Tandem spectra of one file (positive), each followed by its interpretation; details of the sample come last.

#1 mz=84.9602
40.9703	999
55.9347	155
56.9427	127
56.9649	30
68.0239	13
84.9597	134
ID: Reads as inorganic or metal-containing ion. Estimated probability 0.80.

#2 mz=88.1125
41.0390	352	C3H5+ (C2H9N lost)
43.0546	362	C3H7+ (C2H7N lost)
43.9549	14
43.9665	13
44.0496	109	C2H6N+ (C3H8 lost)
46.0656	999	C2H8N+ (C3H6 lost)
55.9347	57
55.9571	36
58.0651	60	C3H8N+ (C2H6 lost)
59.9299	10
60.0797	36
70.9428	13
71.9284	11
72.9372	34
88.1115	85	precursor
ID: C5H14N+; most likely C5H13N as [M+H]+. No structure assigned. Class: Organonitrogen compounds. Estimated probability 0.89.
Ranked candidates for C5H13N [M+H]+: N-ethylpropan-1-amine, CCCNCC, p=0.16; N,N-dimethylpropan-1-amine, CCCN(C)C, p=0.08; N-ethylpropan-2-amine, CCNC(C)C, p=0.04; methanidyl-methyl-propan-2-ylazanium, [CH2-][NH+](C)C(C)C, p=0.03; something else, p=0.69

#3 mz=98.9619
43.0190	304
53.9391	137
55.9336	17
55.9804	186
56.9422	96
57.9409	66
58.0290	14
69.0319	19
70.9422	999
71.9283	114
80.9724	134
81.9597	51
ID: Reads as inorganic or metal-containing ion. Estimated probability 0.80.

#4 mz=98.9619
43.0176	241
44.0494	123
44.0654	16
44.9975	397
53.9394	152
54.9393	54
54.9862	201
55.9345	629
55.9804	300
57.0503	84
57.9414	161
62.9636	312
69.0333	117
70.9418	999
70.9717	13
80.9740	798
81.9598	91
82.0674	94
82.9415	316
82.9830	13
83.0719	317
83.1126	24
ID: Reads as inorganic or metal-containing ion. Estimated probability 0.80.

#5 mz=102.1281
41.0385	42	C3H5+ (C3H11N lost)
44.0218	18
44.0499	136	C2H6N+ (C4H10 lost)
46.0284	20
46.0655	498	C2H8N+ (C4H8 lost)
51.9393	17
56.9350	15
57.0697	65	C4H9+ (C2H7N lost)
57.9357	30
58.0655	999	C3H8N+ (C3H8 lost)
59.0292	16
60.0521	24
72.0452	19
72.0807	139	C4H10N+ (C2H6 lost)
72.9368	44
73.9351	50
74.0967	441	C4H12N+ (C2H4 lost)
74.9373	15
83.9289	22
84.9381	19
102.1273	311	precursor
ID: [M+H]+ of C6H15N, probably Triethylamine, CCN(CC)CC. Class: Organonitrogen compounds. Estimated probability 0.80.
Ranked candidates for C6H15N [M+H]+: Triethylamine, CCN(CC)CC, p=0.80; something else, p=0.20

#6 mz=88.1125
41.0391	303	C3H5+ (C2H9N lost)
43.0546	537	C3H7+ (C2H7N lost)
44.0497	114	C2H6N+ (C3H8 lost)
45.0569	12
46.0656	999	C2H8N+ (C3H6 lost)
55.9352	40
55.9567	38
58.0653	43	C3H8N+ (C2H6 lost)
60.0812	51	C3H10N+ (C2H4 lost)
69.9329	19
70.9417	24
71.9286	21
88.1129	94	precursor
ID: C5H14N+; most likely C5H13N as [M+H]+. No structure assigned. Class: Organonitrogen compounds. Estimated probability 0.89.
Ranked candidates for C5H13N [M+H]+: N-ethylpropan-1-amine, CCCNCC, p=0.16; N,N-dimethylpropan-1-amine, CCCN(C)C, p=0.08; N-ethylpropan-2-amine, CCNC(C)C, p=0.04; methanidyl-methyl-propan-2-ylazanium, [CH2-][NH+](C)C(C)C, p=0.03; something else, p=0.69

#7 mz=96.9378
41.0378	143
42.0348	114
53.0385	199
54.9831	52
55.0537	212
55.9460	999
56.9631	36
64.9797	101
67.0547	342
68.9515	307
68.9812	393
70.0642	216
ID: Unassigned.

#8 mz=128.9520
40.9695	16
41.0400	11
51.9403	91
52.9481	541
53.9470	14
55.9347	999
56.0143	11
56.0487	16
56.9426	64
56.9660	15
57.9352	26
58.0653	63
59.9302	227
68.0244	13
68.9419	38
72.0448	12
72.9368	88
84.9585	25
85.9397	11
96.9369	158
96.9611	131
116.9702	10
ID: Reads as inorganic or metal-containing ion. Estimated probability 0.80.

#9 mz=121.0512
43.0300	32
52.0186	46	C3H2N+ (C2H3N3 lost)
67.0294	159	C3H3N2+ (C2H2N2 lost)
94.0400	614	C4H4N3+ (HCN lost)
121.0506	999	precursor
ID: [M+H]+ of C5H4N4, probably Purine, c1ncc2nc[nH]c2n1. Estimated probability 0.86.
Ranked candidates for C5H4N4 [M+H]+: Purine, c1ncc2nc[nH]c2n1, p=0.86; something else, p=0.14

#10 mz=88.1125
41.0388	393	C3H5+ (C2H9N lost)
43.0180	46
43.0548	578	C3H7+ (C2H7N lost)
44.0499	150	C2H6N+ (C3H8 lost)
45.0334	27
46.0656	999	C2H8N+ (C3H6 lost)
55.9345	79
55.9558	32
56.0493	19
60.0795	41
70.0655	14
72.9342	11
88.1120	99	precursor
ID: C5H14N+; most likely C5H13N as [M+H]+. No structure assigned. Class: Organonitrogen compounds. Estimated probability 0.89.
Ranked candidates for C5H13N [M+H]+: N-ethylpropan-1-amine, CCCNCC, p=0.16; N,N-dimethylpropan-1-amine, CCCN(C)C, p=0.08; N-ethylpropan-2-amine, CCNC(C)C, p=0.04; methanidyl-methyl-propan-2-ylazanium, [CH2-][NH+](C)C(C)C, p=0.03; something else, p=0.69

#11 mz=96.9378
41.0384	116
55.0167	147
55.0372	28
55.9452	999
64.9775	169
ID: Reads as inorganic or metal-containing ion. Estimated probability 0.65.

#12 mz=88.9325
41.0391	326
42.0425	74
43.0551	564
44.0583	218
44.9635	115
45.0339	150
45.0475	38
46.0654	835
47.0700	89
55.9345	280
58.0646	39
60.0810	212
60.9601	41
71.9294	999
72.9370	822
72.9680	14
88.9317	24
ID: Probably not a sample metabolite as such: iron adduct ion, FeHO2+. Estimated probability 0.97.

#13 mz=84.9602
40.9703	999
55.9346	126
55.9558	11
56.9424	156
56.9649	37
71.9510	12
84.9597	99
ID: Reads as inorganic or metal-containing ion. Estimated probability 0.80.

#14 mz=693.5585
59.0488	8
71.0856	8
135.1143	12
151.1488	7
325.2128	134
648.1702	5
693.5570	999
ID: By mass alone: 71.0856 C5H11+, 59.0488 C3H7O+. Formula candidates: C44H73N2O4+, score 0.44.

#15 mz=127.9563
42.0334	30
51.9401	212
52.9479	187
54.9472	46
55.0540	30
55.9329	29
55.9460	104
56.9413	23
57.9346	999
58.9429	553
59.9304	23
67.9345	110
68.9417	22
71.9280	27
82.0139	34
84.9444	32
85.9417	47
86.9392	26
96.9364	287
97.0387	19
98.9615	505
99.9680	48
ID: Reads as inorganic or metal-containing ion. Estimated probability 0.80.

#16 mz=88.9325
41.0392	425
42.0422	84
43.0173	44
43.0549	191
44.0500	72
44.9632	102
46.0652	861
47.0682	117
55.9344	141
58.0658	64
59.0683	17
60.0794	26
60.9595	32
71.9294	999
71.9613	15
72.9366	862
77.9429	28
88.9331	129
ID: Probably not a sample metabolite as such: iron adduct ion, FeHO2+. Estimated probability 0.97.

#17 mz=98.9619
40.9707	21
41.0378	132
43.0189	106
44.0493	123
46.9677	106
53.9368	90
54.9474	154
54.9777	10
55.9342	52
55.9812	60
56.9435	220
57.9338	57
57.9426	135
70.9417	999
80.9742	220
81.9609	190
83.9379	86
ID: Reads as inorganic or metal-containing ion. Estimated probability 0.80.

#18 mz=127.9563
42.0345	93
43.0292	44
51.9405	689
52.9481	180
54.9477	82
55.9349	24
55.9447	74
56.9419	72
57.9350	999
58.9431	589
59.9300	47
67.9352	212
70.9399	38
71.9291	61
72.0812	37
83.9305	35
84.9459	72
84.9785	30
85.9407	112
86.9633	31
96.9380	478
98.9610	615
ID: Reads as inorganic or metal-containing ion. Estimated probability 0.80.

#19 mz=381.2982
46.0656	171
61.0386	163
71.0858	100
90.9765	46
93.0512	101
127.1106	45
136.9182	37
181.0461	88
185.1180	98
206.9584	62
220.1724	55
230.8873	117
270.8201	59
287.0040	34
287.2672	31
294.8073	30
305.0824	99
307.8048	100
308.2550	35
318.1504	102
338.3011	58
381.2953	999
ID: By mass alone: 71.0858 C5H11+.

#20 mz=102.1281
41.0388	122	C3H5+ (C3H11N lost)
43.0537	20
44.0497	165	C2H6N+ (C4H10 lost)
46.0656	559	C2H8N+ (C4H8 lost)
56.9406	14
57.0703	50	C4H9+ (C2H7N lost)
57.9351	32
58.0654	999	C3H8N+ (C3H8 lost)
69.9415	19
72.0806	139	C4H10N+ (C2H6 lost)
73.0882	39
73.9378	44
74.0969	459	C4H12N+ (C2H4 lost)
84.9384	21
102.1274	390	precursor
ID: [M+H]+ of C6H15N, probably Triethylamine, CCN(CC)CC. Class: Organonitrogen compounds. Estimated probability 0.80.
Ranked candidates for C6H15N [M+H]+: Triethylamine, CCN(CC)CC, p=0.80; something else, p=0.20

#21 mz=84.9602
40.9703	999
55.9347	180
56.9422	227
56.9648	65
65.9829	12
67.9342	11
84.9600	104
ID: Reads as inorganic or metal-containing ion. Estimated probability 0.80.

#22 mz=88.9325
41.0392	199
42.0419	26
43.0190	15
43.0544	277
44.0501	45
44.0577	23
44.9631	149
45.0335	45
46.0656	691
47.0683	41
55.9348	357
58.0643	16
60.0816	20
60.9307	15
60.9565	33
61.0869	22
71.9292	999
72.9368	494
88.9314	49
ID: Probably not a sample metabolite as such: iron adduct ion, FeHO2+. Estimated probability 0.97.

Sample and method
Species: Homo sapiens
Mass spectrometer: 6545 Q-TOF LC/MS
Dose: 05 uL injection
Title: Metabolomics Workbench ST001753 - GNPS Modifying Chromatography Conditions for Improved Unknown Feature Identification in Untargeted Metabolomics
